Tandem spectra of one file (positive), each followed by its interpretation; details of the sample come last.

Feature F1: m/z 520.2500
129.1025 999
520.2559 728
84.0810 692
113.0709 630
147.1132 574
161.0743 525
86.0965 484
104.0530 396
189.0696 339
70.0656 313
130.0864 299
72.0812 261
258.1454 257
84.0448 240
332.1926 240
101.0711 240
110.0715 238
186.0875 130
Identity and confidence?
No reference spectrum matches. No formula scored well. By mass alone: 147.1132 C6H15N2O2+, 130.0864 C6H12NO2+, 129.1025 C6H13N2O+, 113.0709 C5H9N2O+, 110.0715 C5H8N3+, 101.0711 C4H9N2O+, 86.0965 C5H12N+, 84.0810 C5H10N+, 84.0448 C4H6NO+, 72.0812 C4H10N+, 70.0656 C4H8N+. It comes off at 0.4 min.

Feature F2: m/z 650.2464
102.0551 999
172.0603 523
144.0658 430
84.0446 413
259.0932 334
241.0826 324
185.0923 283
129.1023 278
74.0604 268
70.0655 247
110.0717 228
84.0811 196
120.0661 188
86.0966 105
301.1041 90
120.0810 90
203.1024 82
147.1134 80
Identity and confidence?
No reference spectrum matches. No formula scored well. By mass alone: 147.1134 C6H15N2O2+, 144.0658 C6H10NO3+, 129.1023 C6H13N2O+, 120.0810 C8H10N+, 120.0661 C4H10NO3+, 110.0717 C5H8N3+, 102.0551 C4H8NO2+, 86.0966 C5H12N+, 84.0811 C5H10N+, 84.0446 C4H6NO+, 74.0604 C3H8NO+, 70.0655 C4H8N+. It comes off at 0.5 min.

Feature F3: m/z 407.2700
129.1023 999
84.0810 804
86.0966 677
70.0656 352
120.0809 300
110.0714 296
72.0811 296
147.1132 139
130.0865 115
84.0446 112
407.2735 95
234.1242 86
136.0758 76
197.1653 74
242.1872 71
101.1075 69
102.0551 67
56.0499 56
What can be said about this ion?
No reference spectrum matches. Formula candidates: C26H35N2O2+, score 0.17. By mass alone: 147.1132 C6H15N2O2+, 136.0758 C8H10NO+, 130.0865 C6H12NO2+, 129.1023 C6H13N2O+, 120.0809 C8H10N+, 110.0714 C5H8N3+, 102.0551 C4H8NO2+, 101.1075 C5H13N2+, 86.0966 C5H12N+, 84.0810 C5H10N+, 84.0446 C4H6NO+, 72.0811 C4H10N+, 70.0656 C4H8N+, 56.0499 C3H6N+. It comes off at 2.5 min.

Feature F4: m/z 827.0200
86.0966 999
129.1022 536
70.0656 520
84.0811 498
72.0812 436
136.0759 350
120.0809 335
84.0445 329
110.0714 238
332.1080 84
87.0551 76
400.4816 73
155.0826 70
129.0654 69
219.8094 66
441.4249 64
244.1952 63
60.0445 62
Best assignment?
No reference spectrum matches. No formula scored well. By mass alone: 136.0759 C8H10NO+, 129.1022 C6H13N2O+, 129.0654 C5H9N2O2+, 120.0809 C8H10N+, 110.0714 C5H8N3+, 87.0551 C3H7N2O+, 86.0966 C5H12N+, 84.0811 C5H10N+, 84.0445 C4H6NO+, 72.0812 C4H10N+, 70.0656 C4H8N+, 60.0445 C2H6NO+. It comes off at 4.3 min.

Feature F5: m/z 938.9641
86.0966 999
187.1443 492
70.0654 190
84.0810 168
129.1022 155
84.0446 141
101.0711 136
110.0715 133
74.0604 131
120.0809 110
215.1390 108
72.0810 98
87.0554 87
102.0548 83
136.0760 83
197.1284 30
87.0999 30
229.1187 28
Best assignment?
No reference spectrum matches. No formula scored well. By mass alone: 136.0760 C8H10NO+, 129.1022 C6H13N2O+, 120.0809 C8H10N+, 110.0715 C5H8N3+, 102.0548 C4H8NO2+, 101.0711 C4H9N2O+, 87.0554 C3H7N2O+, 86.0966 C5H12N+, 84.0810 C5H10N+, 84.0446 C4H6NO+, 74.0604 C3H8NO+, 72.0810 C4H10N+, 70.0654 C4H8N+. It comes off at 4.5 min.

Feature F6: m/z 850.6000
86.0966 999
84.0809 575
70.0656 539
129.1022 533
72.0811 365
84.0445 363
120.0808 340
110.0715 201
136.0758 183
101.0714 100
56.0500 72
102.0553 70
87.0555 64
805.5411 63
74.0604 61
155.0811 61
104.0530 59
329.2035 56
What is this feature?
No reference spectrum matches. No formula scored well. By mass alone: 136.0758 C8H10NO+, 129.1022 C6H13N2O+, 120.0808 C8H10N+, 110.0715 C5H8N3+, 102.0553 C4H8NO2+, 101.0714 C4H9N2O+, 87.0555 C3H7N2O+, 86.0966 C5H12N+, 84.0809 C5H10N+, 84.0445 C4H6NO+, 74.0604 C3H8NO+, 72.0811 C4H10N+, 70.0656 C4H8N+, 56.0500 C3H6N+. It comes off at 4.7 min.

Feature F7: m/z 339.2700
339.2679 999 C24H35O+ (precursor)
321.2572 659 C24H33+
95.0854 103 C7H11+
147.1160 88
81.0701 88 C6H9+
145.1021 81 C11H13+
213.1642 74 C16H21+
286.1496 67
156.9428 62
Which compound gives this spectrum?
Tentative composition C24H35O+. It comes off at 5.0 min.
Candidates, with the chance of each: 5% CC12CCC(O)CC1=CC(O)C1C2CCC2(C)C(C3=CCCC3)CCC12 as [M+H-H2O]+ | 5% C#CCC(C)C1CC=C2C3=C(CCC21C)C1(C)CCC(O)CC1CC3 as [M+H]+ | 3% C=CC(=CC)C1=CCC2C3CC=C4CC(O)CCC4(C)C3CCC12C as [M+H]+ | 87% none of these

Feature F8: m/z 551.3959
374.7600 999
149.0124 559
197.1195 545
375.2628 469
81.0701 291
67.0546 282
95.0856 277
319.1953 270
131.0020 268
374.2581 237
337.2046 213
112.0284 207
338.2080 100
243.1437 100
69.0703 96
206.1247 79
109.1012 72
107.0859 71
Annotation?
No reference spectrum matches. No formula scored well. By mass alone: 109.1012 C8H13+, 107.0859 C8H11+, 95.0856 C7H11+, 81.0701 C6H9+, 69.0703 C5H9+, 67.0546 C5H7+. It comes off at 7.4 min.

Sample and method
Organism or sample type: Mus musculus
MS platform: Q Exactive
Preparation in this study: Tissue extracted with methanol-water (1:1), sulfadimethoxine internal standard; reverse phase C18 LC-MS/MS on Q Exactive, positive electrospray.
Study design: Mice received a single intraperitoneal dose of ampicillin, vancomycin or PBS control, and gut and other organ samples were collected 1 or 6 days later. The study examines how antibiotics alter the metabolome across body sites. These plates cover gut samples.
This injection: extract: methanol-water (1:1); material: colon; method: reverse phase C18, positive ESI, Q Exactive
Title: ABX 3D Mouse Plates 1-16
MassIVE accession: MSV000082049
